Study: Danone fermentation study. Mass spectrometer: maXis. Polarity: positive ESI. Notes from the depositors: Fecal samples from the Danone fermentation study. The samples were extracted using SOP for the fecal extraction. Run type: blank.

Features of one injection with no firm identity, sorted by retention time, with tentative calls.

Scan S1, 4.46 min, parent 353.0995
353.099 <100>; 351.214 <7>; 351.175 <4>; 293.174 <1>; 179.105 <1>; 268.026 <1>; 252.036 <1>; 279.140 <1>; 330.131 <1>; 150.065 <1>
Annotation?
Tentative composition C18H18NaO6+. This scan alone may not settle the call.

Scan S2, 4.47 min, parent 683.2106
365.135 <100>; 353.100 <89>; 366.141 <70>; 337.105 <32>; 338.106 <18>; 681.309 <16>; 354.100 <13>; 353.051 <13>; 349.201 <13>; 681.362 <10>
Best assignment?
Tentative composition C36H36NaO12+. Confidence 0.60.
Annotated peaks: 337.105 C18H18NaO5+; 353.051 C15H13O10+; 353.100 C18H18NaO6+; 365.135 C20H22NaO5+; 366.141 C29H18+•

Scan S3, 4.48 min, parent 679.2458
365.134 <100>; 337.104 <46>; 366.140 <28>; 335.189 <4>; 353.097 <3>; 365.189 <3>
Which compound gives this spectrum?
Tentative composition C35H35N8O5S+. This scan alone may not settle the call. Confidence 0.62.
Candidates for C35H34N8O5S [M+H]+, with the chance of each: [C-]#[N+]C(=Cc1cc2c(s1)-c1ccc(N(C)CCOC(=O)NCc3ccc(COc4nc(N)nc5nc[nH]c45)cc3)cc1C2(C)C)C(=O)OC: 0.16; COC(=O)C(C#N)=Cc1cc2c(s1)-c1ccc(N(C)CCOC(=O)NCc3ccc(COc4nc(N)nc5nc[nH]c45)cc3)cc1C2(C)C: 0.09; none of these: 0.75

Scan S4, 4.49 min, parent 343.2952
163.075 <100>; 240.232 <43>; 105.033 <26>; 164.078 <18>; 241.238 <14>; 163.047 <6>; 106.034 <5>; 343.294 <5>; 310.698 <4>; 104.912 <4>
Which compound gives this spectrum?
Tentative composition C19H39N2O3+. This scan alone may not settle the call. Confidence 0.87.
Annotated peaks: 105.033 C7H5O+; 163.075 C10H11O2+; 240.232 C15H30NO+; 343.294 C19H39N2O3+ precursor

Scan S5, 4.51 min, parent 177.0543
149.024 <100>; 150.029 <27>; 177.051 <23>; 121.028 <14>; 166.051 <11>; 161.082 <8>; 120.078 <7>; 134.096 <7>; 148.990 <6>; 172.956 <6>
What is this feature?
Ion formula C10H9O3+; adduct and structure open. This scan alone may not settle the call. Confidence 0.98.
Annotated peaks: 121.028 C7H5O2+; 149.024 C8H5O3+
Candidates for C10H10O4 [M+H-H2O]+, with the chance of each: Monoethyl phthalate, CCOC(=O)c1ccccc1C(=O)O: 0.32; none of these: 0.68

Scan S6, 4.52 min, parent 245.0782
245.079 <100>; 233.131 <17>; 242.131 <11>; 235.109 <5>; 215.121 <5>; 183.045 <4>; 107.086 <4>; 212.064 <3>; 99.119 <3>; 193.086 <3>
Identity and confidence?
Tentative composition C12H14NaO4+. This scan alone may not settle the call.

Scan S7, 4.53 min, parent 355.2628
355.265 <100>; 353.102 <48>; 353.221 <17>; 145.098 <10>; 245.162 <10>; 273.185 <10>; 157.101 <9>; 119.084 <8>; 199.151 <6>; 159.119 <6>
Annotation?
Tentative composition C24H35O2+.

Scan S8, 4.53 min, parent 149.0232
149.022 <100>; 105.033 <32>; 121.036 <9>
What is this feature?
Ion formula C8H5O3+; adduct and structure open. This scan alone may not settle the call. Confidence 0.95.
Annotated peaks: 105.033 C7H5O+; 149.022 C8H5O3+ precursor

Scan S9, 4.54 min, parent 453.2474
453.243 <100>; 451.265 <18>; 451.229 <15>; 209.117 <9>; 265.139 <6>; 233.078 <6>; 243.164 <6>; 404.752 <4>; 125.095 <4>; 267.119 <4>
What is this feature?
Not annotated.

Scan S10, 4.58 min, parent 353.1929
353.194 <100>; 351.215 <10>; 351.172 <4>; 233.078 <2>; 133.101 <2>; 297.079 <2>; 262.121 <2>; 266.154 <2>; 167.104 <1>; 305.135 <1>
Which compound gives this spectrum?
Tentative composition C17H30NaO6+. This ion alone may not settle the call.

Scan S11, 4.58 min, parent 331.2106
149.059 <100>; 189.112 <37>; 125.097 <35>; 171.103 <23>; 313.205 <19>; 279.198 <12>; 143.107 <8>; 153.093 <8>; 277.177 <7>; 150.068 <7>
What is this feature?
Tentative composition C17H31O6+. This scan alone may not settle the call. Confidence 0.80.
Annotated peaks: 125.097 C8H13O+; 143.107 C8H15O2+; 149.059 C9H9O2+; 189.112 C9H17O4+

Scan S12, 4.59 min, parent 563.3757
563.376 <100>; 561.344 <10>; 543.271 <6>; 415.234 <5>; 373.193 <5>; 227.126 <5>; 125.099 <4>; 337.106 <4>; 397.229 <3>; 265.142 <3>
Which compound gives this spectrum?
Ion formula C27H56NaO10+; adduct and structure open. This ion alone may not settle the call.

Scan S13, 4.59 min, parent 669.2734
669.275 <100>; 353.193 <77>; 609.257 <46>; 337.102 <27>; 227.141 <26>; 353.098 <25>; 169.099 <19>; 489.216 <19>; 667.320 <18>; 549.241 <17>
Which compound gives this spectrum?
Tentative composition C30H46NaO15+. This scan alone may not settle the call. Confidence 0.80.
Annotated peaks: 227.141 C14H20NaO+; 353.193 C17H30NaO6+; 489.216 C19H37O14+; 609.257 C30H41O13+; 669.275 C30H46NaO15+ precursor

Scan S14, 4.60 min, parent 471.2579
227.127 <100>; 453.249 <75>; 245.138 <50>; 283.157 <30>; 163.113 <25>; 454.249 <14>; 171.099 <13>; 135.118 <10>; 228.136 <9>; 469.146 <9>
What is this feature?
Tentative composition C24H39O9+. This scan alone may not settle the call. Confidence 0.80.
Annotated peaks: 135.118 C10H15+; 227.127 C12H19O4+; 245.138 C12H21O5+; 453.249 C24H37O8+

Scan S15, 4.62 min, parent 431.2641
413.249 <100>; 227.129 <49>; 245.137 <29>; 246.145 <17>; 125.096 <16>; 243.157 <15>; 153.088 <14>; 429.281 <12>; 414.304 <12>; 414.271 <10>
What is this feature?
Unassigned.

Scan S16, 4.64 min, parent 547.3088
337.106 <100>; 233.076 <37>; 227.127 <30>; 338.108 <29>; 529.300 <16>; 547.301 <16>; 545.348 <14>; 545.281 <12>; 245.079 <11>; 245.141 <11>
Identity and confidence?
Precursor loses H2O to 529.300.

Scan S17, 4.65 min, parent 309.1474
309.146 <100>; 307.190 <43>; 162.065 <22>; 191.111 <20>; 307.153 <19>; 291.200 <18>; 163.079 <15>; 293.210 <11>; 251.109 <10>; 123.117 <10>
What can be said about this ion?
By mass alone: 123.117 C9H15+.

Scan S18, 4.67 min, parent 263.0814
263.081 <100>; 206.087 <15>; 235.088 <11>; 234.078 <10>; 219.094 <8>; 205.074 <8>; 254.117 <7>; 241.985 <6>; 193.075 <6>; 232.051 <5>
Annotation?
Tentative composition C16H11N2O2+.

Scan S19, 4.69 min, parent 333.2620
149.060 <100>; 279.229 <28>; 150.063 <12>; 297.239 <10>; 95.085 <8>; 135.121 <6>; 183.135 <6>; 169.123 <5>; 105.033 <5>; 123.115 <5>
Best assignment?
Tentative composition C18H37O5+. This scan alone may not settle the call.

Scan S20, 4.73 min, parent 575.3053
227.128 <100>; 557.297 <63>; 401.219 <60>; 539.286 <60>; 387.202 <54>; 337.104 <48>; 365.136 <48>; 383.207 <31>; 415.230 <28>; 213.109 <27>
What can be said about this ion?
Tentative composition C28H47O12+.
Annotated peaks: 227.128 C12H19O4+; 383.207 C20H31O7+; 387.202 C19H31O8+; 401.219 C20H33O8+; 539.286 C28H43O10+; 557.297 C28H45O11+

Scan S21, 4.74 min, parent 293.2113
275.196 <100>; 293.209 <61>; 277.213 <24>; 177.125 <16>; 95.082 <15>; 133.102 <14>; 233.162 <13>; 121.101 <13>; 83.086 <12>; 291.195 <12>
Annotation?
By mass alone: 133.102 C10H13+, 121.101 C9H13+, 83.086 C6H11+.

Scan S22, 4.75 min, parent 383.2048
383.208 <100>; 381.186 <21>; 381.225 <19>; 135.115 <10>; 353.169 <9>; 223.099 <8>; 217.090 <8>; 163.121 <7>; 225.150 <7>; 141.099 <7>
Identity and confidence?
Not annotated.

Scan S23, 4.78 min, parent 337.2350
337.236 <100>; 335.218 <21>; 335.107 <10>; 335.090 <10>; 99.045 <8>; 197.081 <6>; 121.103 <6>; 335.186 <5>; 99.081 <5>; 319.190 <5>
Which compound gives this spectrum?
Tentative composition C18H34NaO4+.

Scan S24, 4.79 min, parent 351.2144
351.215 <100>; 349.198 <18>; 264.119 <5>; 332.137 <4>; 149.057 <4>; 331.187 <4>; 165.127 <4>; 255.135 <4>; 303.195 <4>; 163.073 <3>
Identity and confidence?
No annotation.

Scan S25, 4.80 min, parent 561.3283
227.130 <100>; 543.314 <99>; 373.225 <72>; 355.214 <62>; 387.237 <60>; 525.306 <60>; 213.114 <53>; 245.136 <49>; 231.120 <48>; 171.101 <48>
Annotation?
Precursor loses 2 H2O to 525.306.

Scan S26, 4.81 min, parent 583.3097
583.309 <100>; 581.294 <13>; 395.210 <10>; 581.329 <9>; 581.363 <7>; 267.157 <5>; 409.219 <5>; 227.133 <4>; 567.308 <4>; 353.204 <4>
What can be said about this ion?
Ion formula C28H48NaO11+; adduct and structure open. This ion alone may not settle the call.

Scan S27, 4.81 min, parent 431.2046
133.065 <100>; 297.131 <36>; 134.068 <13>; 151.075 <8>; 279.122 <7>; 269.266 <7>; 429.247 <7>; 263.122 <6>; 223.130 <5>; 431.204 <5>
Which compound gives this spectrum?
Tentative composition C24H31O7+. This scan alone may not settle the call. Confidence 0.82.
Annotated peaks: 133.065 C9H9O+; 151.075 C9H11O2+; 279.122 C15H19O5+; 431.204 C24H31O7+ precursor

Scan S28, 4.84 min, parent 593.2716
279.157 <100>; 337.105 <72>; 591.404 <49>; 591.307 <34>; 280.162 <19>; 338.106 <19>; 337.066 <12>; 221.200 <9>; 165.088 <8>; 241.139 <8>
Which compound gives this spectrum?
Tentative composition C32H42NaO9+. This scan alone may not settle the call. Confidence 0.77.
Annotated peaks: 165.088 C8H14NaO2+; 279.157 C14H24NaO4+; 337.105 C18H18NaO5+

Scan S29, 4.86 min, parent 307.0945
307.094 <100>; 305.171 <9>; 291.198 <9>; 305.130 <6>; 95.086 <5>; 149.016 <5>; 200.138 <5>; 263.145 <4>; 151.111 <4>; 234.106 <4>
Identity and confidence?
Tentative composition C17H16NaO4+. This scan alone may not settle the call.

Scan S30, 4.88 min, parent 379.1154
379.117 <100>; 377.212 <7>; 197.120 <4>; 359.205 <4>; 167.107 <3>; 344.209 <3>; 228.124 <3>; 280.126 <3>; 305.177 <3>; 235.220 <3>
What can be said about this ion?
Tentative composition C20H20NaO6+.
